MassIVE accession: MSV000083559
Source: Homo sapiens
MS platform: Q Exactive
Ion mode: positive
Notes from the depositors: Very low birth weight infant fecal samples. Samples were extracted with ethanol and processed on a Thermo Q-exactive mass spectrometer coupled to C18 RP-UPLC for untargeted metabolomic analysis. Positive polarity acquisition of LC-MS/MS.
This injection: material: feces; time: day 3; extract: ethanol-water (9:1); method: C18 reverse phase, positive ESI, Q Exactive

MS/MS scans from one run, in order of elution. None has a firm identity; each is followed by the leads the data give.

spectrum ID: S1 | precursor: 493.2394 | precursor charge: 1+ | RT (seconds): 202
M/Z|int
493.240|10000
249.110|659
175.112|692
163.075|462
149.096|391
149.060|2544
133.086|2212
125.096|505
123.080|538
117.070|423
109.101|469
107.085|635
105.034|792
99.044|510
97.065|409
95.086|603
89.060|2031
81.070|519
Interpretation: Ion formula probably C24H38NaO9+.
Peaks:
- 493.240 = precursor
- 249.110 = C12H18NaO4+
- 175.112 = C12H15O+
- 163.075 = C10H11O2+
- 149.096 = C10H13O+
- 149.060 = C9H9O2+
- 133.086 = C6H13O3+
- 125.096 = C8H13O+
- 123.080 = C8H11O+
- 117.070 = C9H9+
- 109.101 = C8H13+
- 107.085 = C8H11+
- 105.034 = C7H5O+
- 99.044 = C5H7O2+
- 97.065 = C6H9O+
- 95.086 = C7H11+
- 89.060 = C4H9O2+
- 81.070 = C6H9+

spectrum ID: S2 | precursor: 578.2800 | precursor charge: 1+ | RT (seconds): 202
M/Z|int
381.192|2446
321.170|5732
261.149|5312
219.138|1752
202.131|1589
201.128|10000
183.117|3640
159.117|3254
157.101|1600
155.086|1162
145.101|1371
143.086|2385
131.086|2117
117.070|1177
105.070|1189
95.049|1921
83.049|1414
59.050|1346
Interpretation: Ion formula probably C26H44NO13+.
Peaks:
- 381.192 = C20H29O7+
- 321.170 = C18H25O5+
- 261.149 = C16H21O3+
- 219.138 = C14H19O2+
- 201.128 = C14H17O+
- 183.117 = C14H15+
- 159.117 = C12H15+
- 157.101 = C12H13+
- 155.086 = C12H11+
- 145.101 = C11H13+
- 143.086 = C11H11+
- 131.086 = C10H11+
- 117.070 = C9H9+
- 105.070 = C8H9+
- 95.049 = C6H7O+
- 83.049 = C5H7O+
- 59.050 = C3H7O+

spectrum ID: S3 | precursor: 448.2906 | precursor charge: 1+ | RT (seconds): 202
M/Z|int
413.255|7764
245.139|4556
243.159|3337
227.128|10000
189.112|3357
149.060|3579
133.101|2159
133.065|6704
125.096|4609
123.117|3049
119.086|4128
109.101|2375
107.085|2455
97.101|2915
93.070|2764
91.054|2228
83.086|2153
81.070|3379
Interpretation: Ion formula probably C22H42NO8+.
Peaks:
- 413.255 = C22H37O7+ loss of H2O + NH3
- 245.139 = C12H21O5+
- 243.159 = C13H23O4+
- 227.128 = C12H19O4+
- 189.112 = C9H17O4+
- 149.060 = C9H9O2+
- 133.101 = C10H13+
- 133.065 = C9H9O+
- 125.096 = C8H13O+
- 123.117 = C9H15+
- 119.086 = C9H11+
- 109.101 = C8H13+
- 107.085 = C8H11+
- 97.101 = C7H13+
- 93.070 = C7H9+
- 91.054 = C7H7+
- 83.086 = C6H11+
- 81.070 = C6H9+

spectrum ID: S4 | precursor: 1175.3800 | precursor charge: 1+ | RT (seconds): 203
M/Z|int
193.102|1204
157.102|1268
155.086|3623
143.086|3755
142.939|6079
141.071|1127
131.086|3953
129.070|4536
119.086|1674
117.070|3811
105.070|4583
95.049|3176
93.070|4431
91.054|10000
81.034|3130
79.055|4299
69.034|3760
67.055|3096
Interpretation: Low-mass fragments fit 157.102 C12H13+, 155.086 C12H11+, 143.086 C11H11+, 141.071 C11H9+, 131.086 C10H11+, 129.070 C10H9+, 119.086 C9H11+, 117.070 C9H9+, 105.070 C8H9+, 93.070 C7H9+, 91.054 C7H7+, 81.034 C5H5O+, 79.055 C6H7+, 69.034 C4H5O+, 67.055 C5H7+. Commonly read as 91.054 (benzyl or tropylium), though other structures fit.

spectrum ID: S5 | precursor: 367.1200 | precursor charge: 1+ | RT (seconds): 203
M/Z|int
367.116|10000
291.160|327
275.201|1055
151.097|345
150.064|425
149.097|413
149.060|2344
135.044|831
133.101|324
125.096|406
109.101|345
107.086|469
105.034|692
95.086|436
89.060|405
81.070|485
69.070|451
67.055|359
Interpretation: Low-mass fragments fit 133.101 C10H13+, 109.101 C8H13+, 107.086 C8H11+, 95.086 C7H11+, 89.060 C4H9O2+, 81.070 C6H9+, 69.070 C5H9+, 67.055 C5H7+. Commonly read as 89.060 (polyethylene glycol unit), though other structures fit.

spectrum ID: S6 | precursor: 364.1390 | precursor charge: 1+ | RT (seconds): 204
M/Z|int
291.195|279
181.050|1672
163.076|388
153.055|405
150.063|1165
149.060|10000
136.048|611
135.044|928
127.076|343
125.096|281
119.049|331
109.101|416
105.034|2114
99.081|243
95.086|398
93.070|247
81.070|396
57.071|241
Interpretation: Ion C18H22NO7+, likely [M+NH4]+ of C18H18O7; structure open.
Peaks:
- 181.050 = C9H9O4+
- 153.055 = C8H9O3+
- 149.060 = C9H9O2+
- 135.044 = C8H7O2+
- 109.101 = C8H13+
- 105.034 = C7H5O+

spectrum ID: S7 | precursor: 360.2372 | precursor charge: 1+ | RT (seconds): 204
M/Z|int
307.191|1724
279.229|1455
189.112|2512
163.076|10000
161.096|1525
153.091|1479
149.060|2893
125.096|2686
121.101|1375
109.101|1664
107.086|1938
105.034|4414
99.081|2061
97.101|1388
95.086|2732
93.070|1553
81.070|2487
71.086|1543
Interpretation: Ion C18H34NO6+, likely [M+NH4]+ of C18H30O6; structure open. This scan alone may not settle the call.
Peaks:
- 307.191 = C18H27O4+ loss of 2 H2O + NH3
- 189.112 = C9H17O4+
- 163.076 = C10H11O2+
- 161.096 = C11H13O+
- 153.091 = C9H13O2+
- 149.060 = C9H9O2+
- 125.096 = C8H13O+
- 121.101 = C9H13+
- 109.101 = C8H13+
- 107.086 = C8H11+
- 105.034 = C7H5O+
- 99.081 = C6H11O+
- 97.101 = C7H13+
- 95.086 = C7H11+
- 93.070 = C7H9+
- 81.070 = C6H9+
- 71.086 = C5H11+

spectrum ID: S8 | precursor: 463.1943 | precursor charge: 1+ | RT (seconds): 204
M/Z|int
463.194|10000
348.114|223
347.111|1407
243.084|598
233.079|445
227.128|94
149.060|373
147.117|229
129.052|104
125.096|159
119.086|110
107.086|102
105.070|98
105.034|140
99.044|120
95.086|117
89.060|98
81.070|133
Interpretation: Ion C22H32NaO9+, likely [M+Na]+ of C22H32O9; structure open. This scan alone may not settle the call.
Peaks:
- 463.194 = precursor
- 347.111 = C16H20NaO7+
- 243.084 = C9H16NaO6+
- 233.079 = C11H14NaO4+
- 227.128 = C12H19O4+
- 149.060 = C9H9O2+
- 147.117 = C11H15+
- 129.052 = C4H10NaO3+
- 125.096 = C8H13O+
- 119.086 = C9H11+
- 107.086 = C8H11+
- 105.070 = C8H9+
- 105.034 = C7H5O+
- 99.044 = C5H7O2+
- 95.086 = C7H11+
- 89.060 = C4H9O2+
- 81.070 = C6H9+

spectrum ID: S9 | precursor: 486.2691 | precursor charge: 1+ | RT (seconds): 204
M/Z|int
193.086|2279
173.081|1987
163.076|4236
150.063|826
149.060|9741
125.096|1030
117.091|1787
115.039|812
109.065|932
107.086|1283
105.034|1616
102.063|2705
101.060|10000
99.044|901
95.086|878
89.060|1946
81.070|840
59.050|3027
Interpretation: Low-mass fragments fit 115.039 C5H7O3+, 107.086 C8H11+, 95.086 C7H11+, 89.060 C4H9O2+, 81.070 C6H9+, 59.050 C3H7O+. Commonly read as 89.060 (polyethylene glycol unit), though other structures fit. Candidate ion formulas, none certain: C24H40NO9+ (88% of fragment height).

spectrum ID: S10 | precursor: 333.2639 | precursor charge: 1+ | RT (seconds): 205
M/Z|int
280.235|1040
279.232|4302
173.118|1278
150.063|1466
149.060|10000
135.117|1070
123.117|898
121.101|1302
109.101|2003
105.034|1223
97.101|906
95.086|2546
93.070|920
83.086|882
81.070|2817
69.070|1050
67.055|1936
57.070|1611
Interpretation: Composition C18H37O5+; not identified further. Likely class: Fatty Acyls.
Peaks:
- 279.232 = C18H31O2+ loss of 3 H2O
- 173.118 = C9H17O3+
- 135.117 = C10H15+
- 123.117 = C9H15+
- 121.101 = C9H13+
- 109.101 = C8H13+
- 105.034 = C7H5O+
- 97.101 = C7H13+
- 95.086 = C7H11+
- 93.070 = C7H9+
- 83.086 = C6H11+
- 81.070 = C6H9+
- 69.070 = C5H9+
- 67.055 = C5H7+
- 57.070 = C4H9+

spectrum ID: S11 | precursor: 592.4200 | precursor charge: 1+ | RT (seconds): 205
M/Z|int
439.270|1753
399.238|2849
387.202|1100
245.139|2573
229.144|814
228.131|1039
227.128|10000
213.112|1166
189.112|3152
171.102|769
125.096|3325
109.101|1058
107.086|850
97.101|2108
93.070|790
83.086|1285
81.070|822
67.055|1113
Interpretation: Candidate ion formulas, none certain: C34H58NO7+ (92% of fragment height); C32H59NNaO7+ (92% of fragment height). If C34H58NO7+: peaks explained: 439.270 C24H39O7+, 399.238 C21H35O7+, 245.139 C12H21O5+, 229.144 C12H21O4+, 227.128 C12H19O4+, 213.112 C11H17O4+, 189.112 C9H17O4+, 171.102 C9H15O3+, 125.096 C8H13O+, 109.101 C8H13+, 107.086 C8H11+, 97.101 C7H13+, 93.070 C7H9+, 83.086 C6H11+, 81.070 C6H9+, 67.055 C5H7+.

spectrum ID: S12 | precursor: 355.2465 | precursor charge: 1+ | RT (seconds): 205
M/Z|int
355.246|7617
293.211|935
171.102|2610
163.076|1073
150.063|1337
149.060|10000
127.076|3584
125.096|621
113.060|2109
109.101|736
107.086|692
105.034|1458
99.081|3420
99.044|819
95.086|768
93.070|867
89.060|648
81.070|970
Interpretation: Ion formula probably C20H35O5+. This scan alone may not settle the call.
Peaks:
- 355.246 = precursor
- 293.211 = C18H29O3+ loss of C2H6O2
- 171.102 = C9H15O3+
- 163.076 = C10H11O2+
- 149.060 = C9H9O2+
- 127.076 = C7H11O2+
- 125.096 = C8H13O+
- 113.060 = C6H9O2+
- 109.101 = C8H13+
- 107.086 = C8H11+
- 105.034 = C7H5O+
- 99.081 = C6H11O+
- 99.044 = C5H7O2+
- 95.086 = C7H11+
- 93.070 = C7H9+
- 81.070 = C6H9+

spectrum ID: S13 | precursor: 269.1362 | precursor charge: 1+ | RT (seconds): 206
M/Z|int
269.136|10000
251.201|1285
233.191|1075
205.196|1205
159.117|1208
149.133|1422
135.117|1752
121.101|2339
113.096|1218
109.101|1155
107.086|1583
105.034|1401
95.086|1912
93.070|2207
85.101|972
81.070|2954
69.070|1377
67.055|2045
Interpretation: Ion formula probably C12H22NaO5+. This spectrum alone may not be enough to confirm it.
Peaks:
- 269.136 = precursor
- 149.133 = C11H17+
- 135.117 = C10H15+
- 121.101 = C9H13+
- 113.096 = C7H13O+
- 109.101 = C8H13+
- 107.086 = C8H11+
- 105.034 = C7H5O+
- 95.086 = C7H11+
- 93.070 = C7H9+
- 85.101 = C6H13+
- 81.070 = C6H9+
- 69.070 = C5H9+
- 67.055 = C5H7+

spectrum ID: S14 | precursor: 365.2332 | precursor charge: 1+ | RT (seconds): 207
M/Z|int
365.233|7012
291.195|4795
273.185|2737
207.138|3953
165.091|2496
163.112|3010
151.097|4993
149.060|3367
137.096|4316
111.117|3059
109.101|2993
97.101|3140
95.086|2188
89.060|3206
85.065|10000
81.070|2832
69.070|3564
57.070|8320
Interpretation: Composition C21H33O5+; not identified further. This scan alone may not settle the call.
Peaks:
- 365.233 = precursor
- 291.195 = C18H27O3+ loss of C3H6O2
- 273.185 = C18H25O2+ loss of C3H8O3
- 207.138 = C13H19O2+
- 165.091 = C10H13O2+
- 163.112 = C11H15O+
- 151.097 = C6H15O4+
- 149.060 = C9H9O2+
- 137.096 = C9H13O+
- 111.117 = C8H15+
- 109.101 = C8H13+
- 97.101 = C7H13+
- 95.086 = C7H11+
- 85.065 = C5H9O+
- 81.070 = C6H9+
- 69.070 = C5H9+
- 57.070 = C4H9+

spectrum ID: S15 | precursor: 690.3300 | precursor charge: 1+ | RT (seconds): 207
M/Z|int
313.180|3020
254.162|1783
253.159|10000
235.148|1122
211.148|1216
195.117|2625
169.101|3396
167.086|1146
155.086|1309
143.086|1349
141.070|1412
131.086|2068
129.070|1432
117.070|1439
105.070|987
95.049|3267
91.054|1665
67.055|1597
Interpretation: Ion C32H52NO15+, likely [M+NH4]+ of C32H48O15; structure open.
Peaks:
- 313.180 = C20H25O3+
- 253.159 = C18H21O+
- 235.148 = C18H19+
- 211.148 = C16H19+
- 195.117 = C15H15+
- 169.101 = C13H13+
- 167.086 = C13H11+
- 155.086 = C12H11+
- 143.086 = C11H11+
- 141.070 = C11H9+
- 131.086 = C10H11+
- 129.070 = C10H9+
- 117.070 = C9H9+
- 105.070 = C8H9+
- 95.049 = C6H7O+
- 91.054 = C7H7+
- 67.055 = C5H7+

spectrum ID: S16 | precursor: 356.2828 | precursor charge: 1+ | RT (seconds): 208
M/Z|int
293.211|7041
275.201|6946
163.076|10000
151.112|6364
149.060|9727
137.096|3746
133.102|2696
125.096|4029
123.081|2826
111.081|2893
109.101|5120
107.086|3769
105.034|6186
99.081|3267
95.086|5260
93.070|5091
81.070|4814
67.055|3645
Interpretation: Ion formula probably C20H38NO4+.
Peaks:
- 293.211 = C18H29O3+ loss of C2H9NO
- 275.201 = C18H27O2+ loss of C2H11NO2
- 163.076 = C10H11O2+
- 151.112 = C10H15O+
- 149.060 = C9H9O2+
- 137.096 = C9H13O+
- 133.102 = C10H13+
- 125.096 = C8H13O+
- 123.081 = C8H11O+
- 111.081 = C7H11O+
- 109.101 = C8H13+
- 107.086 = C8H11+
- 105.034 = C7H5O+
- 99.081 = C6H11O+
- 95.086 = C7H11+
- 93.070 = C7H9+
- 81.070 = C6H9+
- 67.055 = C5H7+

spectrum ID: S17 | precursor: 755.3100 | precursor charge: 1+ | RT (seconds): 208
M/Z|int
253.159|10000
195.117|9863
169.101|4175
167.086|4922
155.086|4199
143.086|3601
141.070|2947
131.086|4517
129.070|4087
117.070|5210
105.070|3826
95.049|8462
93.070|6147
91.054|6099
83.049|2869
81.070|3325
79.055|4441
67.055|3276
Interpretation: Ion formula probably C34H52NaO17+. Another ion of the same compound would help confirm this.
Peaks:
- 253.159 = C18H21O+
- 195.117 = C15H15+
- 169.101 = C13H13+
- 167.086 = C13H11+
- 155.086 = C12H11+
- 143.086 = C11H11+
- 141.070 = C11H9+
- 131.086 = C10H11+
- 129.070 = C10H9+
- 117.070 = C9H9+
- 105.070 = C8H9+
- 95.049 = C6H7O+
- 93.070 = C7H9+
- 91.054 = C7H7+
- 83.049 = C5H7O+
- 81.070 = C6H9+
- 79.055 = C6H7+
- 67.055 = C5H7+

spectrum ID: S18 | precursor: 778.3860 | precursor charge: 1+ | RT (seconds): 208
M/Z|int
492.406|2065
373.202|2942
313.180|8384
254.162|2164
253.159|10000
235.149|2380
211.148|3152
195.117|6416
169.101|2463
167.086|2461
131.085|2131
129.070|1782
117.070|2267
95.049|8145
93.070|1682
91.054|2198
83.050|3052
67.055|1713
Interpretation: Low-mass fragments fit 169.101 C13H13+, 131.085 C10H11+, 129.070 C10H9+, 117.070 C9H9+, 93.070 C7H9+, 91.054 C7H7+, 67.055 C5H7+. Commonly read as 91.054 (benzyl or tropylium), though other structures fit.

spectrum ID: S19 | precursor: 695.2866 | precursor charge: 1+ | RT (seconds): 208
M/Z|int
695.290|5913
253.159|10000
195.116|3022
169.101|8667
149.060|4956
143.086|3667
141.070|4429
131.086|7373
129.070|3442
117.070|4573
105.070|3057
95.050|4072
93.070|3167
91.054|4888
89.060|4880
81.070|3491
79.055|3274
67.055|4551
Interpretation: Ion C32H48NaO15+, likely [M+Na]+ of C32H48O15; structure open. Another ion of the same compound would help confirm this.
Peaks:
- 695.290 = precursor
- 253.159 = C18H21O+
- 195.116 = C15H15+
- 169.101 = C13H13+
- 149.060 = C9H9O2+
- 143.086 = C11H11+
- 141.070 = C11H9+
- 131.086 = C10H11+
- 129.070 = C10H9+
- 117.070 = C9H9+
- 105.070 = C8H9+
- 95.050 = C6H7O+
- 93.070 = C7H9+
- 91.054 = C7H7+
- 89.060 = C4H9O2+
- 81.070 = C6H9+
- 79.055 = C6H7+
- 67.055 = C5H7+

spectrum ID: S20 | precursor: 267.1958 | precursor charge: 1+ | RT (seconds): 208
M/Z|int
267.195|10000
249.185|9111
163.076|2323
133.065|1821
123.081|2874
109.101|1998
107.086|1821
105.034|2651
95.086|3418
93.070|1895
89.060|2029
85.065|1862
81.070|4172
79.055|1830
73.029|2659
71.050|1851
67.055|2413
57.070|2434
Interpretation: Ion C16H27O3+, likely [M+H]+ of C16H26O3; structure open.
Peaks:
- 267.195 = precursor
- 249.185 = C16H25O2+ loss of H2O
- 133.065 = C9H9O+
- 123.081 = C8H11O+
- 109.101 = C8H13+
- 107.086 = C8H11+
- 105.034 = C7H5O+
- 95.086 = C7H11+
- 93.070 = C7H9+
- 85.065 = C5H9O+
- 81.070 = C6H9+
- 79.055 = C6H7+
- 73.029 = C3H5O2+
- 71.050 = C4H7O+
- 67.055 = C5H7+
- 57.070 = C4H9+

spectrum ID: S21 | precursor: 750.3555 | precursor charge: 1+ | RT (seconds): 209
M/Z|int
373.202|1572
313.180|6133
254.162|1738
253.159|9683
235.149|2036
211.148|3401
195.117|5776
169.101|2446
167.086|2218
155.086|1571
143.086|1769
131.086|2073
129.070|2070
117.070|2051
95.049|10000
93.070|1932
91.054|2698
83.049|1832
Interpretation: Ion C34H56NO17+, likely [M+NH4]+ of C34H52O17; structure open.
Peaks:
- 373.202 = C22H29O5+
- 313.180 = C20H25O3+
- 253.159 = C18H21O+
- 235.149 = C18H19+
- 211.148 = C16H19+
- 195.117 = C15H15+
- 169.101 = C13H13+
- 167.086 = C13H11+
- 155.086 = C12H11+
- 143.086 = C11H11+
- 131.086 = C10H11+
- 129.070 = C10H9+
- 117.070 = C9H9+
- 95.049 = C6H7O+
- 93.070 = C7H9+
- 91.054 = C7H7+
- 83.049 = C5H7O+

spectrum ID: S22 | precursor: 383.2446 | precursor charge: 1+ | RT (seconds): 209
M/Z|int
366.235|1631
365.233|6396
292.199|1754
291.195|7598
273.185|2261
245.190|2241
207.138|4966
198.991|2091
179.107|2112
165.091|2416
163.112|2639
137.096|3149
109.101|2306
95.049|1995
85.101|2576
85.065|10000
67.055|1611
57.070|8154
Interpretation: A weak lead: MG 18:4;O2, C21H34O6, [M+H]+.
Peaks:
- 365.233 = C21H33O5+ loss of H2O
- 291.195 = C18H27O3+ loss of C3H8O3
- 273.185 = C18H25O2+
- 245.190 = C17H25O+
- 207.138 = C13H19O2+
- 179.107 = C11H15O2+
- 165.091 = C10H13O2+
- 163.112 = C11H15O+
- 137.096 = C9H13O+
- 109.101 = C8H13+
- 95.049 = C6H7O+
- 85.101 = C6H13+
- 85.065 = C5H9O+
- 67.055 = C5H7+
- 57.070 = C4H9+

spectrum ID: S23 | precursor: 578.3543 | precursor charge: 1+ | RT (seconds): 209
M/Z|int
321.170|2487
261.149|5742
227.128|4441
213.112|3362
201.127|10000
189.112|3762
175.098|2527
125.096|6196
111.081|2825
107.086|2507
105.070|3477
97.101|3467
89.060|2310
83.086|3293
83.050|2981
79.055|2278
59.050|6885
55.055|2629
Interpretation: Ion formula probably C28H52NO11+.
Peaks:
- 261.149 = C16H21O3+
- 227.128 = C12H19O4+
- 213.112 = C11H17O4+
- 201.127 = C14H17O+
- 189.112 = C9H17O4+
- 175.098 = C8H15O4+
- 125.096 = C8H13O+
- 111.081 = C7H11O+
- 107.086 = C8H11+
- 105.070 = C8H9+
- 97.101 = C7H13+
- 89.060 = C4H9O2+
- 83.086 = C6H11+
- 83.050 = C5H7O+
- 79.055 = C6H7+
- 59.050 = C3H7O+
- 55.055 = C4H7+

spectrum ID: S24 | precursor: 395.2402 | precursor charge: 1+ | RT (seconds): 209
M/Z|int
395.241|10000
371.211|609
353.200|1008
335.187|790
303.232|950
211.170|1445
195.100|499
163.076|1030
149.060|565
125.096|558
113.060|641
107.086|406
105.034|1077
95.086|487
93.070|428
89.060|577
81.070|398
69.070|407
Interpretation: Ion formula probably C22H35O6+. This scan alone may not settle the call.
Peaks:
- 395.241 = precursor
- 335.187 = C19H27O5+ loss of C3H8O
- 303.232 = C20H31O2+ loss of C2H4O4
- 211.170 = C13H23O2+
- 163.076 = C10H11O2+
- 149.060 = C9H9O2+
- 125.096 = C8H13O+
- 113.060 = C6H9O2+
- 107.086 = C8H11+
- 105.034 = C7H5O+
- 95.086 = C7H11+
- 93.070 = C7H9+
- 81.070 = C6H9+
- 69.070 = C5H9+

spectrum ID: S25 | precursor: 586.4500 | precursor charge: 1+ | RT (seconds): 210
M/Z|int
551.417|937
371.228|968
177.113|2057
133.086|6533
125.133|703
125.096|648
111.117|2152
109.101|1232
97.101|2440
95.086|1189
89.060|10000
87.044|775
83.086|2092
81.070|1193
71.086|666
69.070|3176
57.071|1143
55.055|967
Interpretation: Tentatively CCCCCCCCCCCOCCOCCOCCOCCOCCOCCOCCOCCOCCO or a related isomer (C29H60O10, [M+NH4]+).
Chance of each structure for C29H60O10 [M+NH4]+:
- CCCCCCCCCCCC(O)COCCOCCOCCOCCOCCOCCOCCOCCO (in silico), p=11%
- CCCCCCCCCCCOCCOCCOCCOCCOCCOCCOCCOCCOCCO, p=5%
- none of these, p=84%
Peaks:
- 551.417 = C29H59O9+ loss of H2O + NH3
- 371.228 = C16H35O9+
- 177.113 = C8H17O4+
- 133.086 = C6H13O3+
- 125.133 = C9H17+
- 125.096 = C8H13O+
- 111.117 = C8H15+
- 109.101 = C8H13+
- 97.101 = C7H13+
- 95.086 = C7H11+
- 89.060 = C4H9O2+
- 87.044 = C4H7O2+
- 83.086 = C6H11+
- 81.070 = C6H9+
- 71.086 = C5H11+
- 69.070 = C5H9+
- 57.071 = C4H9+
- 55.055 = C4H7+
